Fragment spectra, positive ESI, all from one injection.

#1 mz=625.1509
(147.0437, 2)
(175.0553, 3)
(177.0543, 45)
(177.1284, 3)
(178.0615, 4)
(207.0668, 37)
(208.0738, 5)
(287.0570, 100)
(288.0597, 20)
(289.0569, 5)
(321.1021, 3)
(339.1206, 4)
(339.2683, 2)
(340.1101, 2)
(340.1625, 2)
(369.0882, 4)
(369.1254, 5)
[M+H]+ of C31H28O14; a weak lead is COc1cc(C=CC(=O)OCC2OC(Oc3cc(O)c4c(=O)cc(-c5ccc(O)c(O)c5)oc4c3)C(O)C(O)C2O)ccc1O or something close to it. Class: Flavonoids. Estimated probability 0.51. Retention time: 8.2 min.
Fragment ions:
369.1254 C28H17O+
339.1206 C20H19O5+
289.0569 C11H13O9+
287.0570 C15H11O6+
207.0668 C11H11O4+
177.0543 C10H9O3+
Structure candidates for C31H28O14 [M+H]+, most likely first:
Buddlenoid b, COc1cc(C=CC(=O)OCC2OC(Oc3cc(O)c4c(=O)c(O)c(-c5ccc(O)cc5)oc4c3)C(O)C(O)C2O)ccc1O, p=0.10
COc1cc(C=CC(=O)OCC2OC(Oc3cc(O)c4c(=O)cc(-c5ccc(O)c(O)c5)oc4c3)C(O)C(O)C2O)ccc1O, p=0.04
other, p=0.86

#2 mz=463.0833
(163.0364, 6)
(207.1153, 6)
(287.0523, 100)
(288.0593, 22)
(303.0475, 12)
Best ion formula, uncertain: C21H19O12+. This scan alone may not settle the call. Estimated probability 0.75. Retention time: 6.0 min.
Fragment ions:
303.0475 C15H11O7+
287.0523 C15H11O6+
207.1153 C16H15+
Structure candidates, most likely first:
O=C(O)C1OC(Oc2cc3c(O)cc(O)cc3[o+]c2-c2ccc(O)c(O)c2)C(O)C(O)C1O as [M]+, p=0.07
O=C(O)C1OC(Oc2cc(O)c3cc(O)c(-c4ccc(O)c(O)c4)[o+]c3c2)C(O)C(O)C1O as [M]+, p=0.04
Luteolin 7-glucuronide, O=C(O)C1OC(Oc2cc(O)c3c(=O)cc(-c4ccc(O)c(O)c4)oc3c2)C(O)C(O)C1O as [M+H]+, p=0.03
other, p=0.86

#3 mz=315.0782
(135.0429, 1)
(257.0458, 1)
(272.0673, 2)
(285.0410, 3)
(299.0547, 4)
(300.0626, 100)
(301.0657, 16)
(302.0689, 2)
Likely metal adduct ion. Estimated probability 0.62. Retention time: 12.5 min.

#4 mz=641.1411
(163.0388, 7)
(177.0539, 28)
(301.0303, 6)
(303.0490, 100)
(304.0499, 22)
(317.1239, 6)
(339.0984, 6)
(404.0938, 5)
Ion C31H29O15+, likely [M+H]+ of C31H28O15; structure open. Class: Flavonoids. Estimated probability 0.81. Retention time: 7.0 min.
Fragment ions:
339.0984 C23H15O3+
303.0490 C15H11O7+
177.0539 C10H9O3+
163.0388 C9H7O3+
Structure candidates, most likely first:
COc1ccc(C=CC(=O)OCC2OC(Oc3cc4oc(-c5ccc(O)c(O)c5)cc(=O)c4c(O)c3O)C(O)C(O)C2O)cc1O as [M+H]+ (in silico), p=0.12
Delphinidin 3-feruloylglucoside, COc1cc(C=CC(=O)OCC2OC(Oc3cc4c(O)cc(O)cc4[o+]c3-c3cc(O)c(O)c(O)c3)C(O)C(O)C2O)ccc1O as [M]+, p=0.05
COc1ccc(C=CC(=O)OCC2OC(Oc3cc(O)c4c(=O)c(O)c(-c5ccc(O)c(O)c5)oc4c3)C(O)C(O)C2O)cc1O as [M+H]+ (in silico), p=0.03
other, p=0.80

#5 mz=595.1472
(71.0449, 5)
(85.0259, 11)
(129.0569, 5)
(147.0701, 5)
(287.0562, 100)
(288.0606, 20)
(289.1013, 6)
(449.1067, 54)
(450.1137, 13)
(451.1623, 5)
Ion C30H27O13+, likely [M+H]+ of C30H26O13; structure open. Class: Flavonoids. Estimated probability 0.73. Retention time: 5.4 min.
Fragment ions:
289.1013 C23H13+
287.0562 C15H11O6+
Structure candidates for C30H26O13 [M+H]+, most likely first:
Tiliroside, O=C(C=Cc1ccc(O)cc1)OCC1OC(Oc2c(-c3ccc(O)cc3)oc3cc(O)cc(O)c3c2=O)C(O)C(O)C1O, p=0.10
buddlenoid A, O=C(C=Cc1ccc(O)cc1)OCC1OC(Oc2cc(O)c3c(=O)c(O)c(-c4ccc(O)cc4)oc3c2)C(O)C(O)C1O, p=0.05
O=C(C=Cc1ccc(O)cc1)OCC1OC(Oc2cc3c(O)cc(=O)cc-3oc2-c2ccc(O)c(O)c2)C(O)C(O)C1O, p=0.04
7-O-(4-Hydroxycinnamoyl) astragalin, O=C(C=Cc1ccc(O)cc1)Oc1cc(O)c2c(=O)c(OC3OC(CO)C(O)C(O)C3O)c(-c3ccc(O)cc3)oc2c1, p=0.03
other, p=0.78

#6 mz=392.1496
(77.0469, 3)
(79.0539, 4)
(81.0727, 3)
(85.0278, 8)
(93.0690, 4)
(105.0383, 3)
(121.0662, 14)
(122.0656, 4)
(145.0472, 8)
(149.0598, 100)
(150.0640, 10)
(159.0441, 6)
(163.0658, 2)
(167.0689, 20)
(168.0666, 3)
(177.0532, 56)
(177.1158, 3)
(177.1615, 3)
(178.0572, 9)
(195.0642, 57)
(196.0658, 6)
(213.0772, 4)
Likely Geniposidic acid, O=C(O)C1=COC(OC2OC(CO)C(O)C(O)C2O)C2C(CO)=CCC12 or a close isomer (C16H22O10, [M+NH4]+). Class: Prenol lipids. Estimated probability 0.70. Retention time: 1.3 min.
Fragment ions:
213.0772 C10H13O5+
195.0642 C10H11O4+
177.0532 C10H9O3+
167.0689 C9H11O3+
159.0441 C10H7O2+
149.0598 C9H9O2+
121.0662 C8H9O+
85.0278 C4H5O2+
Structure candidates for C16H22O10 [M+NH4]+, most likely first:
Geniposidic acid, O=C(O)C1=COC(OC2OC(CO)C(O)C(O)C2O)C2C(CO)=CCC12, p=0.36
other, p=0.64

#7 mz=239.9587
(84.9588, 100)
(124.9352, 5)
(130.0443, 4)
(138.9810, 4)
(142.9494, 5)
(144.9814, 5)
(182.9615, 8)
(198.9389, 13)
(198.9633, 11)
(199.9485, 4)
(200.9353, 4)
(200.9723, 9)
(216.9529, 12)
Likely inorganic or metal-containing ion. Estimated probability 0.80. Retention time: 0.7 min.

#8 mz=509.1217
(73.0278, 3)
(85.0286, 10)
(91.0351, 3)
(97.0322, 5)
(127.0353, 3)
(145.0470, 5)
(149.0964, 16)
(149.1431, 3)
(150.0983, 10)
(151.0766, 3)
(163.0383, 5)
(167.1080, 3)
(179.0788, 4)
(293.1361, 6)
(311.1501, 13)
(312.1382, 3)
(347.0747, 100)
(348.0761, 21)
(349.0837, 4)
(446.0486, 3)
Ion C23H25O13+, likely [M+H]+ of C23H24O13; structure open. Class: Flavonoids. This scan alone may not settle the call. Estimated probability 0.91. Retention time: 6.6 min.
Fragment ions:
347.0747 C17H15O8+
293.1361 C16H21O5+
163.0383 C9H7O3+
149.0964 C10H13O+
85.0286 C4H5O2+

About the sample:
Sample origin: Eremophila hughesii
Instrument: micrOTOF-Q II
Material: leaf extract
Setting: eremean
Phylogenetic clade: h12
Project: Plant tribe Myoporeae: 291 species and subspecies
